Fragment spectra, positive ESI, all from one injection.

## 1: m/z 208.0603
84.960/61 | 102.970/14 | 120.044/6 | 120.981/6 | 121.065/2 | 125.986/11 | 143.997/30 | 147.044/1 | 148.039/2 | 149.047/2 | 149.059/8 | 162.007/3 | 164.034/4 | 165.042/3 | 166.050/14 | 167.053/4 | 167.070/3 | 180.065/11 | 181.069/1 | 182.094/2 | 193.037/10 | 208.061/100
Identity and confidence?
Tentative composition C10H10NO4+. May be an in-source fragment. Observed at 2.2 min.

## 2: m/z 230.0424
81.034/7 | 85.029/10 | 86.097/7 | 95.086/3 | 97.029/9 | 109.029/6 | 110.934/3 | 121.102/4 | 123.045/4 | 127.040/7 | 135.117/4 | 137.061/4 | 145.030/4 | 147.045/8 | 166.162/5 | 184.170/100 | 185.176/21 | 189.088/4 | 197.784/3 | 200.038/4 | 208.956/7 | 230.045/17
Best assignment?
Tentative composition C10H9NNaO4+. Another ion of the same compound would help confirm this. Some main peaks are unassigned, so the spectrum may be mixed. Observed at 2.2 min.

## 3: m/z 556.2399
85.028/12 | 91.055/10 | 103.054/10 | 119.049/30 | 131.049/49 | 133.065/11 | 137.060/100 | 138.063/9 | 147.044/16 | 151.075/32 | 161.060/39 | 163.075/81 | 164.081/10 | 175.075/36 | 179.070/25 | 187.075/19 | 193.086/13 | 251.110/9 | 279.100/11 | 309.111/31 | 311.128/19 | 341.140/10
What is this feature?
Tentatively COc1cc(C(OC2OC(CO)C(O)C(O)C2O)C(CO)Oc2ccc(C=CCO)cc2OC)ccc1O or a related isomer (C26H34O12, [M+NH4]+). Observed at 2.2 min.
Possible structures for C26H34O12 [M+NH4]+ (probability): Citrusin A, COc1cc(C=CCO)ccc1OC(CO)C(O)c1ccc(OC2OC(CO)C(O)C(O)C2O)c(OC)c1: 0.30; COc1ccc(C(OC2OC(CO)C(O)C(O)C2O)C(CO)Oc2ccc(C=CCO)cc2OC)cc1O: 0.13; COc1cc(C(OC2OC(CO)C(O)C(O)C2O)C(CO)Oc2ccc(C=CCO)cc2OC)ccc1O: 0.11; COc1cc(C(O)C(CO)Oc2ccc(C=CCOC3OC(CO)C(O)C(O)C3O)cc2OC)ccc1O: 0.07; COc1cc(C(O)C(COC2OC(CO)C(O)C(O)C2O)Oc2ccc(C=CCO)cc2OC)ccc1O: 0.07; something else: 0.32
Peak assignments: 85.028 C4H5O2+; 91.055 C7H7+; 103.054 C8H7+; 119.049 C8H7O+; 131.049 C9H7O+; 133.065 C9H9O+; 137.060 C8H9O2+; 147.044 C9H7O2+; 151.075 C9H11O2+; 161.060 C10H9O2+; 163.075 C10H11O2+; 175.075 C11H11O2+; 179.070 C10H11O3+; 187.075 C12H11O2+; 193.086 C11H13O3+; 279.100 C18H15O3+

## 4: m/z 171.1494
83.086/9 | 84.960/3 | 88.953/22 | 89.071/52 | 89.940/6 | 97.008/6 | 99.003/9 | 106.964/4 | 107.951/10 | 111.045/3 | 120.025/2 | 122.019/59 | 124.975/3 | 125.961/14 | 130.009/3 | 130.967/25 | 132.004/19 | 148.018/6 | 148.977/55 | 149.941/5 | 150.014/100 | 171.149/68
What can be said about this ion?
Tentative composition C9H19N2O+. Another ion of the same compound would help confirm this. Some main peaks are unassigned, so the spectrum may be mixed. Observed at 2.3 min.

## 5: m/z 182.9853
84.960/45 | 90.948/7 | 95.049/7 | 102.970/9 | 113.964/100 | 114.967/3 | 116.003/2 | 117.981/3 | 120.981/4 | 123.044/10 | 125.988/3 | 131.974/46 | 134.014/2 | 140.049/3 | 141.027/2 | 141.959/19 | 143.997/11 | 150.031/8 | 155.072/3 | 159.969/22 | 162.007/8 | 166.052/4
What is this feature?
Reads as inorganic or metal-containing ion. Observed at 2.3 min.

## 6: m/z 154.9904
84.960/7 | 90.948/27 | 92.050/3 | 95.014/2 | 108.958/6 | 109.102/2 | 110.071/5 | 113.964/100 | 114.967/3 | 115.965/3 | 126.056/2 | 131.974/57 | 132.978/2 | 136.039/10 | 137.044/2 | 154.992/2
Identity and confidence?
Reads as inorganic or metal-containing ion. Observed at 2.3 min.

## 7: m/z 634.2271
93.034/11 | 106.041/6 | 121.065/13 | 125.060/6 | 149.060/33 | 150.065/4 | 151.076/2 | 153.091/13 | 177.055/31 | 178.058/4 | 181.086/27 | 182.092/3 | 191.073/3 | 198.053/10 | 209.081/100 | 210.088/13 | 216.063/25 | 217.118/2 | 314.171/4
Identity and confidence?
Small ions: 125.060 C7H9O2+, 93.034 C6H5O+. No confident formula. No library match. Observed at 2.3 min.

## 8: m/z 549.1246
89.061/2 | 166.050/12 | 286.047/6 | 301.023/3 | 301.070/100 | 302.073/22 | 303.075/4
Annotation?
Tentatively Luteolin 4'-methyl ether 7-(6''-malonylglucoside), COc1ccc(-c2cc(=O)c3c(O)cc(OC4OC(COC(=O)CC(=O)O)C(O)C(O)C4O)cc3o2)cc1O or a related isomer (C25H24O14, [M+H]+). Class: Flavonoids. Observed at 2.3 min.
Possible structures (probability): Luteolin 4'-methyl ether 7-(6''-malonylglucoside), COc1ccc(-c2cc(=O)c3c(O)cc(OC4OC(COC(=O)CC(=O)O)C(O)C(O)C4O)cc3o2)cc1O as [M+H]+: 0.17; Chrysoeriol 7-O-(6''-malonyl-glucoside), COc1cc(-c2cc(=O)c3c(O)cc(OC4OC(COC(=O)CC(=O)O)C(O)C(O)C4O)cc3o2)ccc1O as [M+H]+: 0.06; Peonidin 3-(6''-malonyl-glucoside), COc1cc(-c2[o+]c3cc(O)cc(O)c3cc2OC2OC(COC(=O)CC(=O)O)C(O)C(O)C2O)ccc1O as [M]+: 0.05; something else: 0.72
Peak assignments: 301.070 C16H13O6+

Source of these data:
Source: Zea mays with Bacillus subtilis
Instrument: Q-Exactive
Preparation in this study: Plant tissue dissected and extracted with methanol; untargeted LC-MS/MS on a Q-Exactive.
Treatment: Bacillus subtilis inoculation
Extract: methanol
Material: corn plant tissue
Dataset: Corn-Bacillus Interaction V
